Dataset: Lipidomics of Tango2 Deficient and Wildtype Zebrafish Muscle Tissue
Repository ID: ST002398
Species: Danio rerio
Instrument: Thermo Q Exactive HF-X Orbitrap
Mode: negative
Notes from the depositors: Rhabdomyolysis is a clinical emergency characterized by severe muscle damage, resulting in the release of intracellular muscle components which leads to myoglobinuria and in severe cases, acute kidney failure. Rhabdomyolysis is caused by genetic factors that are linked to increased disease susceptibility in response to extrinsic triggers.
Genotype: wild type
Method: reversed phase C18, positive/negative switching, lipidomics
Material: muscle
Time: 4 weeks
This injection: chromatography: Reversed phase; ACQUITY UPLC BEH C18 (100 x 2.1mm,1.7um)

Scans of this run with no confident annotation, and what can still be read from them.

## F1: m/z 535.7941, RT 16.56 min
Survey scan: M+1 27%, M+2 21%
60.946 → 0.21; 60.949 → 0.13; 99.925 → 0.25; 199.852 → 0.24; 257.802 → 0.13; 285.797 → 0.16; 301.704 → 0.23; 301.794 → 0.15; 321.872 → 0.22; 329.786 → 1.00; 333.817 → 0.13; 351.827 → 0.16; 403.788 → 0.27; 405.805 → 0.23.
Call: Likely inorganic or metal-containing ion. Estimated probability 0.80.

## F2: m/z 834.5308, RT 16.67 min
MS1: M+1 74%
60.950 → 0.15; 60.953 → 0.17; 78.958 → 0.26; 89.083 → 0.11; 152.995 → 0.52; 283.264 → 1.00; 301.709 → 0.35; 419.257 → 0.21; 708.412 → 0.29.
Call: Best ion formula, uncertain: C46H77NO10P-.

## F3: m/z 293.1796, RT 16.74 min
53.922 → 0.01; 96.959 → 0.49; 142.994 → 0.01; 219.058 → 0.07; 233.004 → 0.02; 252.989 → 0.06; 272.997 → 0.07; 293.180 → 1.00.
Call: Likely formula C14H30O4S ([M-H]-, ion C14H29O4S-).

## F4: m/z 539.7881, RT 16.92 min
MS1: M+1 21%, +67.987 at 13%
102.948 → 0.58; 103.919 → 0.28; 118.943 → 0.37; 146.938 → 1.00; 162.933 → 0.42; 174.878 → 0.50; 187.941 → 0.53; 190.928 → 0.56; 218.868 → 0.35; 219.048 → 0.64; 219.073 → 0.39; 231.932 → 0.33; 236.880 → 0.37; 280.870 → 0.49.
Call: Likely inorganic or metal-containing ion. Estimated probability 0.80.

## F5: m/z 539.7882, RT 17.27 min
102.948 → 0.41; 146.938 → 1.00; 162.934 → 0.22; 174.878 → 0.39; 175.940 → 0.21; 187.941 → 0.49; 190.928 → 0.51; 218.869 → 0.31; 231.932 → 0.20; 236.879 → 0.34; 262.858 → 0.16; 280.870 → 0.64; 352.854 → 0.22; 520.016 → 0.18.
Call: Likely inorganic or metal-containing ion. Estimated probability 0.80.

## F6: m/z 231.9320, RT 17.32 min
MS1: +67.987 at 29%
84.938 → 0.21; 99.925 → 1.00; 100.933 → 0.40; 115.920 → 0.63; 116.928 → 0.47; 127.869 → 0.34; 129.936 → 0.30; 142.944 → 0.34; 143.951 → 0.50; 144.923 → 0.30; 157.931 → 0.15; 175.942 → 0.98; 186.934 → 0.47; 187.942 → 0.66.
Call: Likely inorganic or metal-containing ion. Estimated probability 0.80.

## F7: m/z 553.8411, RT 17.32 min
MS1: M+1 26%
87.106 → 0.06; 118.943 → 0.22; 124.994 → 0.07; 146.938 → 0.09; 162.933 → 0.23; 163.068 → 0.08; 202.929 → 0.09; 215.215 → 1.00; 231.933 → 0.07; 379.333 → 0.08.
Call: Likely inorganic or metal-containing ion. A better scan would help confirm this. Estimated probability 0.78.

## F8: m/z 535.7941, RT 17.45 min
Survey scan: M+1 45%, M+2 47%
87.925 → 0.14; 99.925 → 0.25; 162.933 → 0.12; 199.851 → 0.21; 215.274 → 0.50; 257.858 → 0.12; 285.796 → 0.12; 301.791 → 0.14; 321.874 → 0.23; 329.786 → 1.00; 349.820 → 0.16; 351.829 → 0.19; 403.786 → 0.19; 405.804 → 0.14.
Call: Likely inorganic or metal-containing ion. Estimated probability 0.80.

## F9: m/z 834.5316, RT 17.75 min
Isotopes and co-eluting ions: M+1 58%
60.942 → 0.09; 60.945 → 0.06; 78.958 → 0.33; 140.992 → 0.05; 152.995 → 0.44; 283.265 → 1.00 = C18H35O2-; 298.030 → 0.05 = C15H9NO4P-; 419.257 → 0.19; 437.266 → 0.10; 699.811 → 0.05; 702.235 → 0.05.
Call: Likely formula C46H78NO10P ([M-H]-, ion C46H77NO10P-). Class: Glycerophospholipids. A better scan would help confirm this. Estimated probability 0.86.

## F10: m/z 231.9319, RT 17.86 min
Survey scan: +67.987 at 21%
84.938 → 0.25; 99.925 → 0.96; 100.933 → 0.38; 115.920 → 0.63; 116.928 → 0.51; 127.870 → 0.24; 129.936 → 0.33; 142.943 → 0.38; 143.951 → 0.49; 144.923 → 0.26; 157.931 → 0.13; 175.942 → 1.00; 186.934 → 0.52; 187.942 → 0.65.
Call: Likely inorganic or metal-containing ion. Estimated probability 0.80.

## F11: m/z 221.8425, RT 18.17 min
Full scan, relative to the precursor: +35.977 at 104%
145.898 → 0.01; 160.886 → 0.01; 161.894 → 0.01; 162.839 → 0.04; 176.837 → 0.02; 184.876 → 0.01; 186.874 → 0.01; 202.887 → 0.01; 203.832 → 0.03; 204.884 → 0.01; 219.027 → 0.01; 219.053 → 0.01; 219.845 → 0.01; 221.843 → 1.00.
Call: Likely inorganic or metal-containing ion. Estimated probability 0.80.

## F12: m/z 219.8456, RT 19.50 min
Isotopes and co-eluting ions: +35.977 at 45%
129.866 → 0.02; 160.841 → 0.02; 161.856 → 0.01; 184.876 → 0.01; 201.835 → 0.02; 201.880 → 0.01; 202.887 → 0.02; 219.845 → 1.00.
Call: Likely inorganic or metal-containing ion. Estimated probability 0.80.

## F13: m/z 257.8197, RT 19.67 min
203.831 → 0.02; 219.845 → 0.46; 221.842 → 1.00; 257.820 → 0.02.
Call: Likely inorganic or metal-containing ion. Estimated probability 0.80.

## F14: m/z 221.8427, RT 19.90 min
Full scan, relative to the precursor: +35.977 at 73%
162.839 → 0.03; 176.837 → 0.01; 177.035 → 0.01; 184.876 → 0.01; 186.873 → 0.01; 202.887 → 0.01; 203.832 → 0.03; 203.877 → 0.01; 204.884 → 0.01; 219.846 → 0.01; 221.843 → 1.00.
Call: Likely inorganic or metal-containing ion. Estimated probability 0.80.
